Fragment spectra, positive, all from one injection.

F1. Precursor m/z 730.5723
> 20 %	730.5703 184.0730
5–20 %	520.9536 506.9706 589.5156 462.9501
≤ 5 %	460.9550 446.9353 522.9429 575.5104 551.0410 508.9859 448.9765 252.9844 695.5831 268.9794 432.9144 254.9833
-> Ion formula probably C41H81NO7P+. Retention 392 s.

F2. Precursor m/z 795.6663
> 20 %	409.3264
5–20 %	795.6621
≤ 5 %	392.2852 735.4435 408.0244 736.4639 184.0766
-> The ion is C46H92NaO8+. This ion alone may not settle the call. Retention 278 s.

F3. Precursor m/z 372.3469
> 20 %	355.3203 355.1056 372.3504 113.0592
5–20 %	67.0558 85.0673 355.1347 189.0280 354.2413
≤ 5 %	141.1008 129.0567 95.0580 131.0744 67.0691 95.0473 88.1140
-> Ion formula probably C22H46NO3+. Retention 282 s.
Annotated peaks: 113.0592 C6H9O2+; 355.3203 C22H43O3+ (NH3 lost); 372.3504 C22H46NO3+ precursor
Structure candidates for C22H42O3 [M+NH4]+, most likely first: 4-heptadecyl-3,6,8-trioxabicyclo[3.2.1]octane, CCCCCCCCCCCCCCCCCC1OCC2COC1O2: 0.13; 18-oxodocosanoic acid, CCCCC(=O)CCCCCCCCCCCCCCCCC(=O)O: 0.09; 10-oxo-docosanoic acid, CCCCCCCCCCCCC(=O)CCCCCCCCC(=O)O: 0.06; 4-oxo-docosanoic acid, CCCCCCCCCCCCCCCCCCC(=O)CCC(=O)O: 0.05; not listed: 0.67

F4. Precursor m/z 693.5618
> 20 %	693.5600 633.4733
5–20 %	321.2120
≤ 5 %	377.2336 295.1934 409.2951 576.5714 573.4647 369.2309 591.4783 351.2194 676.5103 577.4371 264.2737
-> Ion formula probably C40H78NaO7+. This ion alone may not settle the call. Retention 476 s.

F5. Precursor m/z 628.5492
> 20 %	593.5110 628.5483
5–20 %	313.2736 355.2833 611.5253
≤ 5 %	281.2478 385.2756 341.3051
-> Ion formula probably C37H74NO6+. Retention 386 s.
Annotated peaks: 313.2736 C19H37O3+; 355.2833 C21H39O4+; 593.5110 C37H69O5+ (H2O + NH3 lost); 611.5253 C37H71O6+ (NH3 lost); 628.5483 C37H74NO6+ precursor

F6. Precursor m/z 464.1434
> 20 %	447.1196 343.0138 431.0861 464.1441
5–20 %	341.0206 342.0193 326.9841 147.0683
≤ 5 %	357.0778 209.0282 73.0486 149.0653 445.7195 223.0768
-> Precursor loses NH3 to 447.1196. Tentative formulas, best first: C24H22N3O7+ (score 0.33, explains 36%). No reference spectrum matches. Retention 356 s.

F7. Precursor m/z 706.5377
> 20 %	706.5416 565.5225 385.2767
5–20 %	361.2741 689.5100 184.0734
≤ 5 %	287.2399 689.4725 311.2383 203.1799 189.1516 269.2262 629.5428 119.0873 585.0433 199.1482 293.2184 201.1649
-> The ion is C45H72NO5+. Likely class: Glycerolipids. A better scan would help confirm this. Retention 422 s.
Annotated peaks: 184.0734 C9H12O4+•; 199.1482 C15H19+; 203.1799 C15H23+; 269.2262 C20H29+; 311.2383 C22H31O+; 361.2741 C23H37O3+; 706.5416 C45H72NO5+ precursor

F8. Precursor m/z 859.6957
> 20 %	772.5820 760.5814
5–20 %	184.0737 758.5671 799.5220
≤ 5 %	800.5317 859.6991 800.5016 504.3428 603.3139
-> Likely the lipid PC 40:2 (C48H92NO8P, [M+NH4]+). Retention 403 s.
Annotated peaks: 184.0737 C5H15NO4P+; 758.5671 C42H81NO8P+ (C6H15N lost); 760.5814 C42H83NO8P+ (C6H13N lost); 772.5820 C43H83NO8P+ (C5H13N lost); 859.6991 C48H96N2O8P+ precursor

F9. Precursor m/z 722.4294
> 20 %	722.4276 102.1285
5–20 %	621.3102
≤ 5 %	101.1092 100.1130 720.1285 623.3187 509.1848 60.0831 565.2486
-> Low-mass fragments fit 102.1285 C6H16N+. Tentative formulas, best first: C35H64NO14+ (score 0.09, explains 81%). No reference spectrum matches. Retention 281 s.

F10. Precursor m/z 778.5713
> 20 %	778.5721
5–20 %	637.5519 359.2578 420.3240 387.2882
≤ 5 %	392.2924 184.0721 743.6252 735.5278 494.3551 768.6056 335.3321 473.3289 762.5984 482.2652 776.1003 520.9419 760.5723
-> The ion is C45H81NO7P+. Likely class: Glycerophospholipids. Retention 454 s.
Annotated peaks: 184.0721 C9H12O4+•; 335.3321 C23H43O+; 359.2578 C23H35O3+; 387.2882 C25H39O3+; 392.2924 C20H43NO4P+; 482.2652 C25H41NO6P+; 778.5721 C45H81NO7P+ precursor

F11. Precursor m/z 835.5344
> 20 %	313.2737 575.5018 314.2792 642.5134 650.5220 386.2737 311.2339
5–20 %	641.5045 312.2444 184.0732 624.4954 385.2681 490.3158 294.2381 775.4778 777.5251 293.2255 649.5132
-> Ion C43H80O13P+, likely [M+H]+ of C43H79O13P; structure open. Likely class: Glycerophospholipids. A better scan would help confirm this. Retention 312 s.
Annotated peaks: 184.0732 C9H12O4+•; 311.2339 C15H36O4P+; 312.2444 C22H32O+•; 313.2737 C19H37O3+; 575.5018 C37H67O4+; 624.4954 C37H68O7+•; 642.5134 C41H71O3P+•; 775.4778 C40H72O12P+ (C3H8O lost); 777.5251 C41H78O11P+ (C2H2O2 lost)

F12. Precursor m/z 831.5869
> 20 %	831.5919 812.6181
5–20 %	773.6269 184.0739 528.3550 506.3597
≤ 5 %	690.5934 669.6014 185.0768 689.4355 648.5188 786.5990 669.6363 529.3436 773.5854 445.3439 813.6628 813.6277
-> Ion formula probably C44H84N2O10P+. This ion alone may not settle the call. Retention 436 s.

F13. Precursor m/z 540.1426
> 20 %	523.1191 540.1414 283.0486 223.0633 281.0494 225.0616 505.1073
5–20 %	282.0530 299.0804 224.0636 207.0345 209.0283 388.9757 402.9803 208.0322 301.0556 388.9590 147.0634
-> Precursor loses NH3 to 523.1191, H2O + NH3 to 505.1073. Tentative formulas, best first: C26H26N3O8S+ (score 0.24, explains 86%); C20H27N3NaO13+ (score 0.17, explains 89%). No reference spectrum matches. Retention 279 s.

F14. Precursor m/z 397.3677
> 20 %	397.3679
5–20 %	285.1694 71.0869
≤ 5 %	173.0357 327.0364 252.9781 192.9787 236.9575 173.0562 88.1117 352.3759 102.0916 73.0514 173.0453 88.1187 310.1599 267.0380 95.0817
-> Ion formula probably C25H49O3+. This ion alone may not settle the call. Retention 330 s.

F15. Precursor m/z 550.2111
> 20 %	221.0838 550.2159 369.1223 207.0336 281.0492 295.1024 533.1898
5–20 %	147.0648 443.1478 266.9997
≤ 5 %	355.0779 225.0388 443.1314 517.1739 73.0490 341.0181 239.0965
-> Reads as siloxane background ion. Retention 450 s.

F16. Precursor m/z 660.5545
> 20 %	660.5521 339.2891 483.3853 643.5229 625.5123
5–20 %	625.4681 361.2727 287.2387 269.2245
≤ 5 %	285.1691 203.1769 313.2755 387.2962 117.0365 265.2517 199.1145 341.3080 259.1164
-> Ion formula probably C41H74NO5+. Retention 458 s.

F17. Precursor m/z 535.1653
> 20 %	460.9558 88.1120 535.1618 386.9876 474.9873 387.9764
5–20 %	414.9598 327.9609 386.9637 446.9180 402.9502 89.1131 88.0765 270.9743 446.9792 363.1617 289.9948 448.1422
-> Low-mass fragments fit 88.1120 C5H14N+, 88.0765 C4H10NO+. No formula scored well. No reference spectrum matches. Retention 323 s.

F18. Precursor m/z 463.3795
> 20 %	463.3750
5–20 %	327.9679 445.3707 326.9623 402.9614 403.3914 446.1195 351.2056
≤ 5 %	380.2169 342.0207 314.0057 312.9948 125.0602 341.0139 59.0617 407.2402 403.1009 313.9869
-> Precursor loses H2O to 445.3707. Low-mass fragments fit 59.0617 C2H7N2+. No formula scored well. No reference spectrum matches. Retention 300 s.

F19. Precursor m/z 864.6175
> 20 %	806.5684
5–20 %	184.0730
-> Ion formula probably C46H88NO11S+. What was isolated is the M+2 isotope of that ion. Retention 358 s.

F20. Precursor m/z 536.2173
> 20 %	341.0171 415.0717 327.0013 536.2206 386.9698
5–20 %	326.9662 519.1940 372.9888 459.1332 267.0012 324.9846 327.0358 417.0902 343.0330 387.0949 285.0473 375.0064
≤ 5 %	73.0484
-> Precursor loses NH3 to 519.1940. Tentative formulas, best first: C25H35N3O8P+ (score 0.10, explains 55%). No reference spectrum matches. Retention 381 s.

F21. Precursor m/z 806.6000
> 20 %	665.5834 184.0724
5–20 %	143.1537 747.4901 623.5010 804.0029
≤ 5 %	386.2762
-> Ion formula probably C47H85NO7P+. A better scan would help confirm this. Retention 459 s.

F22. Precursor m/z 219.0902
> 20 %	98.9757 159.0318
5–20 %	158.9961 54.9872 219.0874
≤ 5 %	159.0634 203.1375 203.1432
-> Reads as metal adduct ion. Retention 317 s.

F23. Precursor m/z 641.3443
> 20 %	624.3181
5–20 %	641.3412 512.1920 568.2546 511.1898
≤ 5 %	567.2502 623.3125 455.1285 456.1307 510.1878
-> Precursor loses NH3 to 624.3181. Tentative formulas, best first: C35H49N2O9+ (score 0.26, explains 80%). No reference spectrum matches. Retention 283 s.

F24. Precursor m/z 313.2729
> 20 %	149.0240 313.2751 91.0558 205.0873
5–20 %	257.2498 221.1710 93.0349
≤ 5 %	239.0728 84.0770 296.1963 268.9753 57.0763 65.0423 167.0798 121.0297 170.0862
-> Ion formula probably C19H37O3+. May be an in-source fragment. Retention 335 s.

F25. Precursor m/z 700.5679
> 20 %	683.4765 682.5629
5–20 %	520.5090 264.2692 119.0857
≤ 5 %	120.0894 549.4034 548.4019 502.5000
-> Ion formula probably C40H78NO8+. A better scan would help confirm this. Retention 358 s.

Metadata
Run type: pooled QC
Data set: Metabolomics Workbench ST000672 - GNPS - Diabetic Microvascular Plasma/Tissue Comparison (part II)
